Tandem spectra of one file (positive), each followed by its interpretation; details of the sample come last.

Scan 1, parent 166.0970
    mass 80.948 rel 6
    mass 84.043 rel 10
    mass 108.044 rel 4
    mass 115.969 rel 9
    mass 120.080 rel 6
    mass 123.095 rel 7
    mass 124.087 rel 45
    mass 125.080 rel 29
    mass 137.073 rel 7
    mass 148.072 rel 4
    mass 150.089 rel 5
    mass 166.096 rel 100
Likely formula C8H11N3O ([M+H]+, ion C8H12N3O+). Elutes at 13.5 min.

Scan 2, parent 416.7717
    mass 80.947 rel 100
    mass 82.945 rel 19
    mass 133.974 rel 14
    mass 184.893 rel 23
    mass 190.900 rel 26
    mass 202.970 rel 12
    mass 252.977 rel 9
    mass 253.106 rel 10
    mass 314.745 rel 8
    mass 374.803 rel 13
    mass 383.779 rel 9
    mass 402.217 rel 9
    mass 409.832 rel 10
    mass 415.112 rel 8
Likely inorganic or metal-containing ion. A better scan would help confirm this. (p = 0.72). Elutes at 13.5 min.

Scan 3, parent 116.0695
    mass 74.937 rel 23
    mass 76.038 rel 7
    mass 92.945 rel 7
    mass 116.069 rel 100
Tentative composition C5H10NO2+. A better scan would help confirm this. Elutes at 13.6 min.

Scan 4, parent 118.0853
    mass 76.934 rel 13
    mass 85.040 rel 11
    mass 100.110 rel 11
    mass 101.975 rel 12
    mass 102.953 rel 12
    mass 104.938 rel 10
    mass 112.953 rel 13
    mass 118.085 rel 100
Tentative composition C5H12NO2+. A better scan would help confirm this. Elutes at 13.7 min.

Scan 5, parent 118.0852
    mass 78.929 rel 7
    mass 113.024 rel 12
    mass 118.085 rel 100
Tentative composition C5H12NO2+. A better scan would help confirm this. Elutes at 13.8 min.

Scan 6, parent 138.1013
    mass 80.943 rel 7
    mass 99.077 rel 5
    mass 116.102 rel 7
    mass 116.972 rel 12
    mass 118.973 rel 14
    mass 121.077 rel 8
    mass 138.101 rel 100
Tentative composition C7H12N3+. A better scan would help confirm this. Elutes at 13.8 min.

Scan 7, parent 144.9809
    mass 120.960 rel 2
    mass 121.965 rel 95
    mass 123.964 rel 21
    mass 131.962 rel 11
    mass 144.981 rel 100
Likely inorganic or metal-containing ion. (p = 0.80). Elutes at 13.9 min.

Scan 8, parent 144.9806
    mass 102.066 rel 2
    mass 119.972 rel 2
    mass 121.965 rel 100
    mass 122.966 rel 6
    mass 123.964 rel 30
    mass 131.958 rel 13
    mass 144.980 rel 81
Likely inorganic or metal-containing ion. A better scan would help confirm this. (p = 0.77). Elutes at 14.0 min.

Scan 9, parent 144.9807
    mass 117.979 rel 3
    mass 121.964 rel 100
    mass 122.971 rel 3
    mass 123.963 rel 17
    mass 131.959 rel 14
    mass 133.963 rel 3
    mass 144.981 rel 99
Likely inorganic or metal-containing ion. (p = 0.80). Elutes at 14.0 min.

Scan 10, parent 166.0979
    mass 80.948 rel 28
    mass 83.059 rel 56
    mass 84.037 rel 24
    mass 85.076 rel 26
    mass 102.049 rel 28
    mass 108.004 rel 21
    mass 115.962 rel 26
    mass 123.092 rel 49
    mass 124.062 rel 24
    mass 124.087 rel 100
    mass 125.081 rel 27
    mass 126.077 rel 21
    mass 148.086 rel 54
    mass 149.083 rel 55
Neutral losses: C2H2O to 124.087, HNCO to 123.092. Low-mass fragments fit 123.092 C7H11N2+, 85.076 C4H9N2+. Elutes at 14.0 min.

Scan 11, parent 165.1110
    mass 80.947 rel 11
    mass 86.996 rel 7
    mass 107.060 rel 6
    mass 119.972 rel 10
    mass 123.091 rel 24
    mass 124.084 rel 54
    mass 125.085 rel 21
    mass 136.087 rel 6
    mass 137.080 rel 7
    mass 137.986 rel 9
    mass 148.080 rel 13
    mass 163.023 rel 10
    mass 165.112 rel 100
Tentative composition C6H14N4Na+. This spectrum alone may not be enough to confirm it. Elutes at 14.0 min.

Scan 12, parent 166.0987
    mass 78.034 rel 8 ann C5H4N+ (loss of C3H8N2O)
    mass 80.946 rel 6
    mass 107.060 rel 10 ann C6H7N2+ (loss of C2H5NO)
    mass 110.056 rel 8
    mass 123.077 rel 10
    mass 124.086 rel 65 ann C6H10N3+ (loss of C2H2O)
    mass 125.083 rel 24
    mass 148.086 rel 22 ann C8H10N3+ (loss of H2O)
    mass 149.081 rel 5
    mass 150.084 rel 11
    mass 166.099 rel 100 ann C8H12N3O+ precursor
Likely formula C8H11N3O ([M+H]+, ion C8H12N3O+). A better scan would help confirm this. (p = 0.72). Elutes at 14.1 min.
Possible structures for C8H11N3O [M+H]+ (probability): N-(2,5-dimethylpyrimidin-4-yl)acetamide, CC(=O)Nc1nc(C)ncc1C (in silico), p=0.06 | CC(=O)Nc1cnc(C)nc1C (in silico), p=0.03 | CC(=O)Nc1nc(C)cnc1C (in silico), p=0.03 | none of these, p=0.88

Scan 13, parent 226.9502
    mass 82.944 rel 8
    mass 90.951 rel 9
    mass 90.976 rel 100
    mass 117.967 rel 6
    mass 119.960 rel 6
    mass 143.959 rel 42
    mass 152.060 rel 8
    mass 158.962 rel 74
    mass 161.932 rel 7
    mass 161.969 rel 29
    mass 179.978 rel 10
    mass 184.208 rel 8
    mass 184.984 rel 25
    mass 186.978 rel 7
Likely inorganic or metal-containing ion. A better scan would help confirm this. (p = 0.78). Elutes at 14.1 min.

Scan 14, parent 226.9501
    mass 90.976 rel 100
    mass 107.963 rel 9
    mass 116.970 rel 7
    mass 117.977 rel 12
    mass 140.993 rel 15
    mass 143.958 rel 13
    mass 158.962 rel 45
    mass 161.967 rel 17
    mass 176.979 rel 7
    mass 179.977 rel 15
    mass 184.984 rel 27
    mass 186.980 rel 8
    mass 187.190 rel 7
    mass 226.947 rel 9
Likely inorganic or metal-containing ion. (p = 0.80). Elutes at 14.1 min.

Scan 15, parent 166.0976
    mass 80.946 rel 10
    mass 83.056 rel 5
    mass 108.004 rel 7
    mass 109.060 rel 6
    mass 109.077 rel 8 ann C6H9N2+ (loss of C2H3NO)
    mass 122.060 rel 3 ann C7H8NO+ (loss of CH4N2)
    mass 124.087 rel 70 ann C6H10N3+ (loss of C2H2O)
    mass 125.082 rel 11
    mass 126.064 rel 5
    mass 126.075 rel 6
    mass 137.106 rel 7
    mass 148.090 rel 6
    mass 151.881 rel 5
    mass 166.096 rel 100 ann C8H12N3O+ precursor
Likely formula C8H11N3O ([M+H]+, ion C8H12N3O+). A better scan would help confirm this. (p = 0.81). Elutes at 14.1 min.
Possible structures for C8H11N3O [M+H]+ (probability): N-(2,5-dimethylpyrimidin-4-yl)acetamide, CC(=O)Nc1nc(C)ncc1C (in silico), p=0.07 | CC(=O)Nc1cnc(C)nc1C (in silico), p=0.03 | CC(=O)Nc1nc(C)cnc1C (in silico), p=0.03 | none of these, p=0.87

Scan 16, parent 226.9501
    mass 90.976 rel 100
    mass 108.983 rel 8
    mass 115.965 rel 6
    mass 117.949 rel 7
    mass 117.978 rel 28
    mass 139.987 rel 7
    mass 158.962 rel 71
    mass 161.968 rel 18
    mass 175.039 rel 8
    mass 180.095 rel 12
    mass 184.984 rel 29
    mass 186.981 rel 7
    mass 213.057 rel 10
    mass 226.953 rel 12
Likely inorganic or metal-containing ion. (p = 0.80). Elutes at 14.1 min.

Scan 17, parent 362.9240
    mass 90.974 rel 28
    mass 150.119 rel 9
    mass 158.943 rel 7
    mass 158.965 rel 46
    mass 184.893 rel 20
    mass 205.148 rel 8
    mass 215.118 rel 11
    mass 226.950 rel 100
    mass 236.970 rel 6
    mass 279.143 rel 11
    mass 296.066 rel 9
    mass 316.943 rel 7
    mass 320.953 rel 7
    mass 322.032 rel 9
Likely inorganic or metal-containing ion. (p = 0.80). Elutes at 14.1 min.

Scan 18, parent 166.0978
    mass 82.947 rel 12
    mass 83.059 rel 32 ann C4H7N2+ (loss of C4H5NO)
    mass 83.086 rel 9 ann C6H11+ (loss of C2HN3O)
    mass 108.041 rel 7
    mass 109.074 rel 8
    mass 111.068 rel 9
    mass 124.087 rel 100 ann C6H10N3+ (loss of C2H2O)
    mass 125.078 rel 5
    mass 125.088 rel 7
    mass 125.110 rel 6
    mass 147.089 rel 7
    mass 148.086 rel 18 ann C8H10N3+ (loss of H2O)
    mass 149.087 rel 17
    mass 166.097 rel 99 ann C8H12N3O+ precursor
Likely formula C8H11N3O ([M+H]+, ion C8H12N3O+). A better scan would help confirm this. (p = 0.80). Elutes at 14.1 min.
Possible structures for C8H11N3O [M+H]+ (probability): N-(2,5-dimethylpyrimidin-4-yl)acetamide, CC(=O)Nc1nc(C)ncc1C (in silico), p=0.07 | CC(=O)Nc1cnc(C)nc1C (in silico), p=0.03 | CC(=O)Nc1nc(C)cnc1C (in silico), p=0.03 | none of these, p=0.87

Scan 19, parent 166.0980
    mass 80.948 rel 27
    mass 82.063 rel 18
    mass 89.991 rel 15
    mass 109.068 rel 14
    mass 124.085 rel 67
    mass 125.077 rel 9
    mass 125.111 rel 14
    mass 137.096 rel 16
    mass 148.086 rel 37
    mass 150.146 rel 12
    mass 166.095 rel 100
Ion formula C8H12N3O+; adduct and structure open. A better scan would help confirm this. Elutes at 14.2 min.

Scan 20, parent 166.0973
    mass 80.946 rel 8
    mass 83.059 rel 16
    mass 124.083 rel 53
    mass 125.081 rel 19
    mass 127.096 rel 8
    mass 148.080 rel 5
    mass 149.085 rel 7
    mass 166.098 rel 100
Ion formula C8H12N3O+; adduct and structure open. A better scan would help confirm this. Elutes at 14.2 min.

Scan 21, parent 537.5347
    mass 281.293 rel 14 ann C18H37N2+
    mass 282.278 rel 100 ann C18H36NO+
    mass 283.281 rel 18
    mass 299.259 rel 2
    mass 299.304 rel 18 ann C18H39N2O+
    mass 300.305 rel 3
    mass 537.537 rel 57 ann C34H69N2O2+ precursor
Tentatively N-[2-(hexadecanoylamino)ethyl]hexadecanamide, CCCCCCCCCCCCCCCC(=O)NCCNC(=O)CCCCCCCCCCCCCCC or a related isomer (C34H68N2O2, [M+H]+). Class: Fatty Acyls. (p = 0.68). Elutes at 14.2 min.
Possible structures for C34H68N2O2 [M+H]+ (probability): N-[2-(hexadecanoylamino)ethyl]hexadecanamide, CCCCCCCCCCCCCCCC(=O)NCCNC(=O)CCCCCCCCCCCCCCC, p=0.68 | none of these, p=0.32

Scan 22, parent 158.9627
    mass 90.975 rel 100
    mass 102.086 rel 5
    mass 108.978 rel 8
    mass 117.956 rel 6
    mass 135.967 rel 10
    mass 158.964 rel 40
Likely inorganic or metal-containing ion. (p = 0.80). Elutes at 14.2 min.

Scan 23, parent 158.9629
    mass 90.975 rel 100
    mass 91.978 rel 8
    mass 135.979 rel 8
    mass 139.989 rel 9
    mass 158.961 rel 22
Probably not a sample metabolite as such: salt cluster ion, C2H2O4Na3+. A better scan would help confirm this. (p = 0.92). Elutes at 14.3 min.

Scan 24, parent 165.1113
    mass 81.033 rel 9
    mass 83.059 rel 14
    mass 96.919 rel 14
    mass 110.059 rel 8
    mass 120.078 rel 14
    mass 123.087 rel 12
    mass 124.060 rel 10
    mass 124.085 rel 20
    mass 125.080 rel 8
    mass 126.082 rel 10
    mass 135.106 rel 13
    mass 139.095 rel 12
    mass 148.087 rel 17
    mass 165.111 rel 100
Tentative composition C6H14N4Na+. This spectrum alone may not be enough to confirm it. Elutes at 14.4 min.

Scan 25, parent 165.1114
    mass 80.947 rel 2
    mass 83.059 rel 16
    mass 108.052 rel 4 ann C3H7N3Na+ (loss of C3H7N)
    mass 124.051 rel 10
    mass 124.086 rel 30 ann C6H10N3+ (loss of H4NNa)
    mass 125.084 rel 6
    mass 136.101 rel 6
    mass 145.953 rel 3
    mass 148.087 rel 12
    mass 149.993 rel 2
    mass 150.054 rel 5
    mass 165.112 rel 100 ann C6H14N4Na+ precursor
Tentative composition C6H14N4Na+. This spectrum alone may not be enough to confirm it. (p = 0.63). Elutes at 14.4 min.

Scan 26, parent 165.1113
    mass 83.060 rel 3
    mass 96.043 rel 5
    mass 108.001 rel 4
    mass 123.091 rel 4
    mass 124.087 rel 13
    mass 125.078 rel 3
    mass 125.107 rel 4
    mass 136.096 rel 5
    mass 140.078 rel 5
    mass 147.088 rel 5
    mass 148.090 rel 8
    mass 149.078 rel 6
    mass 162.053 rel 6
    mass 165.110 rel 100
Low-mass fragments fit 136.096 C5H14NO3+. Elutes at 14.4 min.

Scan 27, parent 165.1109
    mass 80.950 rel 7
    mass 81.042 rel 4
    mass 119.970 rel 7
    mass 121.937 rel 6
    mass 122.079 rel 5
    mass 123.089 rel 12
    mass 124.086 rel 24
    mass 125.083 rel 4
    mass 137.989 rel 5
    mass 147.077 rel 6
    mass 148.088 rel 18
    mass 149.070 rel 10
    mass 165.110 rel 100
Tentative composition C6H14N4Na+. This spectrum alone may not be enough to confirm it. Elutes at 14.4 min.

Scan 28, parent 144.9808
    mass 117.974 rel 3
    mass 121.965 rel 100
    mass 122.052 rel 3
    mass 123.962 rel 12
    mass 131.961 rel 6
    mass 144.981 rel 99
Likely inorganic or metal-containing ion. (p = 0.80). Elutes at 14.5 min.

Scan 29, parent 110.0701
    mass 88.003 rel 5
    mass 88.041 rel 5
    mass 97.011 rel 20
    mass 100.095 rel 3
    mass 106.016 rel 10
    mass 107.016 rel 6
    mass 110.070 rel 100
Likely formula C5H7N3 ([M+H]+, ion C5H8N3+). Elutes at 14.5 min.

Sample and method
Species: Citrus sinensis
Acquired on: maXis 4G
Preparation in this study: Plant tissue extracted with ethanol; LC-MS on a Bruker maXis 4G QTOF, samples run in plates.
Strain: Temple
Material: Budwood
Hlb disease rating: 3
Genotype: rootstock: Cleopatra Mandarin
Project: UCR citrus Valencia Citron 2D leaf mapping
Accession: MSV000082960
